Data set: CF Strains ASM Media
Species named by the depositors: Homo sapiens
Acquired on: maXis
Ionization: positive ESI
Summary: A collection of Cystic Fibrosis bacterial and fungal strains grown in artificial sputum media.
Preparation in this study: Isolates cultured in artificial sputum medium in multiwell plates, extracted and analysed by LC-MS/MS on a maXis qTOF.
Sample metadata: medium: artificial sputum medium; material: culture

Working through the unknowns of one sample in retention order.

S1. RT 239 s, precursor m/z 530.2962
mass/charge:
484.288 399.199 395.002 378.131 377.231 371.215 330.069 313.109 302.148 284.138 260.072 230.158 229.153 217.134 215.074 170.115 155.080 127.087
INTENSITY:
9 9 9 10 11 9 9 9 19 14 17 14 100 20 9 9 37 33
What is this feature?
Ion formula probably C27H40N5O6+. (p = 0.58).
Fragment ions: 371.215 C18H31N2O6+; 313.109 C18H17O5+; 260.072 C17H10NO2+; 217.134 C13H17N2O+; 127.087 C6H11N2O+
Ranked candidates for C27H39N5O6 [M+H]+: CCC(C)C(NC(=O)C1CCCN1C(=O)C(Cc1ccccc1)NC(=O)C1CCCN1C(=O)CN)C(=O)O: 0.08; CC(C)CC(NC(=O)C1CCCN1C(=O)C(Cc1ccccc1)NC(=O)C1CCCN1C(=O)CN)C(=O)O: 0.05; CC=C(NC(=O)C(C)N)C(=O)NC(Cc1ccccc1)C(=O)N1CCCC1C(=O)NC(CC(C)C)C(=O)O (in silico): 0.04; other: 0.83

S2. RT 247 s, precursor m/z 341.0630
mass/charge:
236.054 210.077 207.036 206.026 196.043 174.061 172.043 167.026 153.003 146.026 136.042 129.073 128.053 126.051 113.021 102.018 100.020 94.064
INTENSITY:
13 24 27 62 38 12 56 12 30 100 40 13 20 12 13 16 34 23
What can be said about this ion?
Ion formula probably C14H17N2O4S2+. (p = 0.58).
Fragment ions: 210.077 C10H12NO4+; 206.026 C10H8NO2S+; 196.043 C9H10NO2S+; 172.043 C7H10NO2S+; 167.026 C7H7N2OS+; 153.003 C4H9O2S2+; 146.026 C5H8NO2S+; 136.042 C4H10NO2S+; 129.073 C7H13S+; 128.053 C6H10NS+; 102.018 C3H4NO3+; 94.064 C6H8N+

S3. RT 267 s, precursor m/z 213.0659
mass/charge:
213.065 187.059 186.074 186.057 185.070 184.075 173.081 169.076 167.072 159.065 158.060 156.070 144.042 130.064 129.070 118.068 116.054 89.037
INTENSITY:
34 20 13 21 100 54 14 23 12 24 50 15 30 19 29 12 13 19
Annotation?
Mass differences fit CO to 185.070, CO2 to 169.076. Low-mass fragments fit 129.070 C10H9+.

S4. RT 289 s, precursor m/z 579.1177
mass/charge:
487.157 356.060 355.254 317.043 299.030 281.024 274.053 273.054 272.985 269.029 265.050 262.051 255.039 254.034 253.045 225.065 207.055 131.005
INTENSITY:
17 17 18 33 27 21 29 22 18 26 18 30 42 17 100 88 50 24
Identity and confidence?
Ion formula probably C27H23N4O9S+. A better scan would help confirm this. (p = 0.73).
Fragment ions: 487.157 C26H23N4O6+ (loss of CO3S); 356.060 C18H14NO5S+; 274.053 C14H12NO3S+

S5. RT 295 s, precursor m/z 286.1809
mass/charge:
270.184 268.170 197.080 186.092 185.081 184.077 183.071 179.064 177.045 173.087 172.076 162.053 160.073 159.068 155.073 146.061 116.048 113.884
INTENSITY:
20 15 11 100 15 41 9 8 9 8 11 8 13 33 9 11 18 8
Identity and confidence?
Mass differences fit H2O to 268.170. Candidate ion formulas, none certain: C18H24NO2+ (score 0.94, explains 51%). If right, neutral C18H23NO2, [M+H]+. Assuming C18H24NO2+: main product ions: 268.170 C18H22NO+, 186.092 C12H12NO+, 184.077 C12H10NO+, 172.076 C11H10NO+, 146.061 C9H8NO+. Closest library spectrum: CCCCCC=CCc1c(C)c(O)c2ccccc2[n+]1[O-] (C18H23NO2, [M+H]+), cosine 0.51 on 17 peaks; too weak to name it.

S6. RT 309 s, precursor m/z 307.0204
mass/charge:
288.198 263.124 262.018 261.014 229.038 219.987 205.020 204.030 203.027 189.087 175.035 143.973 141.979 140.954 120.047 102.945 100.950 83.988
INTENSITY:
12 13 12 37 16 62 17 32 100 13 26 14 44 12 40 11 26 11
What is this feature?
Likely formula C13H10N2O3S2 ([M+H]+, ion C13H11N2O3S2+).

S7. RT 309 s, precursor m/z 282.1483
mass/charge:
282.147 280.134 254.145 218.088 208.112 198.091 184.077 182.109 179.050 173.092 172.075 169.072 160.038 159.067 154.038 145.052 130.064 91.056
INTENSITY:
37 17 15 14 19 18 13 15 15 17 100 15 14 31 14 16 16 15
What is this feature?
Ion formula probably C18H20NO2+. (p = 0.60).
Fragment ions: 282.147 C18H20NO2+ (precursor); 208.112 C15H14N+ (loss of C3H6O2); 198.091 C13H12NO+ (loss of C5H8O); 184.077 C12H10NO+ (loss of C6H10O); 179.050 C13H7O+; 172.075 C11H10NO+; 160.038 C9H6NO2+
Ranked candidates for C18H19NO2 [M+H]+: 2-(3-oxonona-4,6-dienyl)-1H-quinolin-4-one, CCC=CC=CC(=O)CCc1cc(=O)c2ccccc2[nH]1: 0.10; other: 0.90

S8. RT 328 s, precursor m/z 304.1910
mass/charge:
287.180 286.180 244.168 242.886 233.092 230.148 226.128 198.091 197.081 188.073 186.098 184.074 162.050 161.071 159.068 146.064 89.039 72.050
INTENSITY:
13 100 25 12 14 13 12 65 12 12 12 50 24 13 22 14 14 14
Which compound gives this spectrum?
Mass differences fit H2O to 286.180. Candidate ion formulas, none certain: C18H26NO3+ (score 0.80, explains 30%). If right, neutral C18H25NO3, [M+H]+. Assuming C18H26NO3+: fragment formulas: 286.180 C18H24NO2+, 244.168 C16H22NO+, 89.039 C7H5+.

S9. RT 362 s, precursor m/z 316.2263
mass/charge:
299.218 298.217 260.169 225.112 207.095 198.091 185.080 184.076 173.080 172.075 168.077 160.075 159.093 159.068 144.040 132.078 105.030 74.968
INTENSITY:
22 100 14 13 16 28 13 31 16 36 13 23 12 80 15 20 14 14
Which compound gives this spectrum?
Mass differences fit H2O to 298.217. Candidate ion formulas, none certain: C20H30NO2+ (score 0.88, explains 35%). If right, neutral C20H29NO2, [M+H]+. Assuming C20H30NO2+: fragment formulas: 298.217 C20H28NO+, 172.075 C11H10NO+, 160.075 C10H10NO+.

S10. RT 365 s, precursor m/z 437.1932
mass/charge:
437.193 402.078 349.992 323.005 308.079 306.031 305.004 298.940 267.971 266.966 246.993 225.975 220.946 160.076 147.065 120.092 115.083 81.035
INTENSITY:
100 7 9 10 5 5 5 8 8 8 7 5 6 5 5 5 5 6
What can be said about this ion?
Ion formula probably C24H30NaO6+. A better scan would help confirm this.

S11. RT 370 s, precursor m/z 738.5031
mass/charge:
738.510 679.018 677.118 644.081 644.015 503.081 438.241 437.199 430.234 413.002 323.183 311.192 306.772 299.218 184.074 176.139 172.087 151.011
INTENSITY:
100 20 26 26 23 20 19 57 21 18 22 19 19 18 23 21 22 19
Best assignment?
Ion formula probably C41H73NO8P+. A better scan would help confirm this.

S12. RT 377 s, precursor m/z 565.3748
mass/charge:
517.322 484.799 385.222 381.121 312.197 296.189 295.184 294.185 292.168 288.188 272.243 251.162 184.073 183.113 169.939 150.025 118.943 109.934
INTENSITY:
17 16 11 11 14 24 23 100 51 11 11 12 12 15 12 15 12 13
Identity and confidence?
Ion formula probably C36H50N2NaO2+. This ion alone may not settle the call. (p = 0.81).
Fragment ions: 385.222 C24H30N2NaO+; 312.197 C20H26NO2+; 184.073 C10H11NNaO+

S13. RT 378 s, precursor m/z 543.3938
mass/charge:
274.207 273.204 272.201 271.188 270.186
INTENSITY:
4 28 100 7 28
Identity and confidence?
Ion formula probably C36H51N2O2+. (p = 0.82).
Fragment ions: 272.201 C18H26NO+; 270.186 C18H24NO+

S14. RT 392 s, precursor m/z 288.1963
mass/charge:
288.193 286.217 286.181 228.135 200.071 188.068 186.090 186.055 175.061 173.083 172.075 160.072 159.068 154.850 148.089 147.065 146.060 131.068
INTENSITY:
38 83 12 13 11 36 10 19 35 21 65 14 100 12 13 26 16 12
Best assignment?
Composition C18H26NO2+; not identified further. A better scan would help confirm this.

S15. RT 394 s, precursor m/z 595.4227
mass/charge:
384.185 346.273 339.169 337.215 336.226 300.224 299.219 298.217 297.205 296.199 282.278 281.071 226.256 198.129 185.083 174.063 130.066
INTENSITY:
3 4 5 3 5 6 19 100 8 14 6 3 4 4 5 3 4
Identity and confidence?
Ion formula probably C40H55N2O2+. Class: Quinolines and derivatives. (p = 0.81).
Fragment ions: 298.217 C20H28NO+; 296.199 C20H26NO+; 282.278 C18H36NO+

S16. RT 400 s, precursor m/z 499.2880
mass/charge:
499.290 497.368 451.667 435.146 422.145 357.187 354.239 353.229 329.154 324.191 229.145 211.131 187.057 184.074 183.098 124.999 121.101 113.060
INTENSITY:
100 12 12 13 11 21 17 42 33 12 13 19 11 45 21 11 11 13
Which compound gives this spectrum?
Mass differences fit C6H10O4 to 353.229. Low-mass fragments fit 121.101 C9H13+.

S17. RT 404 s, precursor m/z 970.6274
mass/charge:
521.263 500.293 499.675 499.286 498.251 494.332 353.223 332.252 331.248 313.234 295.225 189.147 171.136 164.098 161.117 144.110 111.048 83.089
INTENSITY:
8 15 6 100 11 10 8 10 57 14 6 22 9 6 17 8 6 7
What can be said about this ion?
Likely formula C24H44O9 ([2M+NH4]+, ion C48H92NO18+). This ion alone may not settle the call. (p = 0.77).
Fragment ions: 500.293 C36H38NO+; 494.332 C24H48NO9+; 331.248 C18H35O5+; 295.225 C18H31O3+; 161.117 C8H17O3+

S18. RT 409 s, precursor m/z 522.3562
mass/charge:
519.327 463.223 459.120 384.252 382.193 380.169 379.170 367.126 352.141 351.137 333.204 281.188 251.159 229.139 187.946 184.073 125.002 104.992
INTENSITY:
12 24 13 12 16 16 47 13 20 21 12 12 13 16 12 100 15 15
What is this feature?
Ion formula probably C26H53NO7P+. Much of the strong signal is not assigned to this ion.

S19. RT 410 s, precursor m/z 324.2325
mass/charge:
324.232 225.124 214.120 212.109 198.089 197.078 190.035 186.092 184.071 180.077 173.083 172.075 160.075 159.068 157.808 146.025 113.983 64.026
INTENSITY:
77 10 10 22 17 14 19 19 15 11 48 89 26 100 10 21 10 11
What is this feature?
Ion formula probably C22H30NO+. Class: Quinolines and derivatives. (p = 0.87).
Fragment ions: 324.232 C22H30NO+ (precursor); 186.092 C12H12NO+; 172.075 C11H10NO+; 160.075 C10H10NO+

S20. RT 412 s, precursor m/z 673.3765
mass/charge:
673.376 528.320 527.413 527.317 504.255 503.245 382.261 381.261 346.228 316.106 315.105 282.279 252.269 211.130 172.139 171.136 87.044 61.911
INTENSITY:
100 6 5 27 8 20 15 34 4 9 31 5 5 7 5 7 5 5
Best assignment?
Likely formula C32H58O13 ([M+Na]+, ion C32H58NaO13+). (p = 0.74).
Fragment ions: 673.376 C32H58NaO13+ (precursor); 527.317 C26H48NaO9+; 211.130 C10H20NaO3+; 87.044 C4H7O2+
Ranked candidates for C32H58O13 [M+Na]+: Rha-Rha-C10-C10, CCCCCCCC(CC(=O)O)OC(=O)CC(CCCCCCC)OC1OC(C)C(O)C(O)C1OC1OC(C)C(O)C(O)C1O: 0.38; CCCCCCCC(CC(=O)O)OC(=O)CC(CCCCCCC)OC1OC(C)C(O)C(OC2OC(C)C(O)C(O)C2O)C1O: 0.11; CCCCCC(C)C(CC(=O)O)OC(=O)CC(OC1OC(C)C(O)C(O)C1OC1OC(C)C(O)C(O)C1O)C(C)CCCCC: 0.07; CC1OC(OC2C(OCCCCCCCCCC(=O)OCCCCCCCCCC(=O)O)OC(C)C(O)C2O)C(O)C(O)C1O: 0.06; other: 0.38

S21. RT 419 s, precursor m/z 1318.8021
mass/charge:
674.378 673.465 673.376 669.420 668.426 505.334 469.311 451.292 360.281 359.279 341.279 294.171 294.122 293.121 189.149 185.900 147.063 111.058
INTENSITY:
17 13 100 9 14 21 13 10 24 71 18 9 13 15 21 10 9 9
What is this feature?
Ion formula probably C64H120NO26+. This ion alone may not settle the call. Much of the strong signal is not assigned to this ion.

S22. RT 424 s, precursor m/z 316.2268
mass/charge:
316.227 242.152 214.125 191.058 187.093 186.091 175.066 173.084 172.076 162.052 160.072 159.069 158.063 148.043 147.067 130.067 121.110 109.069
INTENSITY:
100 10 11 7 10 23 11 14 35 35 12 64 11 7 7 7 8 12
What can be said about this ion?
Likely formula C20H29NO2 ([M+H]+, ion C20H30NO2+).

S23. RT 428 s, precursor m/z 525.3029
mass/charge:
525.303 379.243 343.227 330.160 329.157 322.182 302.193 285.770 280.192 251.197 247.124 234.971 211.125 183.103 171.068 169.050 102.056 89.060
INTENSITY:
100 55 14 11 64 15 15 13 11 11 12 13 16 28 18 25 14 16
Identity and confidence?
Mass differences fit C6H10O4 to 379.243. Low-mass fragments fit 89.060 C4H9O2+.

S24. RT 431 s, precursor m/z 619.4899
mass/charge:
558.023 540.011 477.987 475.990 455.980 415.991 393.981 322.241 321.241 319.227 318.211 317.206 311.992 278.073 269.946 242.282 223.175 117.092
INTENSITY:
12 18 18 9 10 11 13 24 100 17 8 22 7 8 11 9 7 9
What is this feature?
Composition C36H68NaO6+; not identified further. A better scan would help confirm this.

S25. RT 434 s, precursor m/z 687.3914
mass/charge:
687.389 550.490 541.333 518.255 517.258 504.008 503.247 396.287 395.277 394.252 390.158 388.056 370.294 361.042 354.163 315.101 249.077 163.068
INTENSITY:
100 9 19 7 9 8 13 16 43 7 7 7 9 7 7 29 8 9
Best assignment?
Ion formula probably C33H60NaO13+. A better scan would help confirm this. (p = 0.89).
Fragment ions: 687.389 C33H60NaO13+ (precursor); 541.333 C27H50NaO9+; 517.258 C23H42NaO11+; 249.077 C13H13O5+
